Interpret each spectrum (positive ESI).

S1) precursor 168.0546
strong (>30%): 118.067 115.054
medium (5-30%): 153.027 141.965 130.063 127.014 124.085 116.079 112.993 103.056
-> Low-mass fragments fit 115.054 C9H7+. Retention 4.5 min.

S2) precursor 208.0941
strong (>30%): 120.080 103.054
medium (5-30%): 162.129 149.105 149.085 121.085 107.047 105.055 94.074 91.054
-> C11H14NO3+; most likely C11H13NO3 as [M+H]+. No structure assigned. A better scan would help confirm this. Confidence 0.71. Retention 3.9 min.
Candidates for C11H13NO3 [M+H]+, with the chance of each: N-acetylphenylalanine, CC(=O)NC(Cc1ccccc1)C(=O)O, p=0.18 | something else, p=0.82
Peaks: 120.080 = C8H10N+ | 103.054 = C8H7+ | 91.054 = C7H7+

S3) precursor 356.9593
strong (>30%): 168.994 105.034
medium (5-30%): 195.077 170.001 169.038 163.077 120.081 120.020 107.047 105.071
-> Low-mass fragments fit 120.081 C8H10N+. Retention 5.4 min.

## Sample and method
Organism or sample type: Homo sapiens
Acquired on: maXis
Study design: Sputum from cystic fibrosis patients was cultured at different pH values (5 to 8.5) to see how pH changes the sputum metabolome. Each patient sample is compared across the pH series, with uncultured sputum and a control series (Con) also included.
Sample metadata: dose: pH 8.5; treatment: culture in medium at set pH; material: cystic fibrosis sputum; clinical group: cystic fibrosis
Data set: WinCF pH Experiment Dec 2015
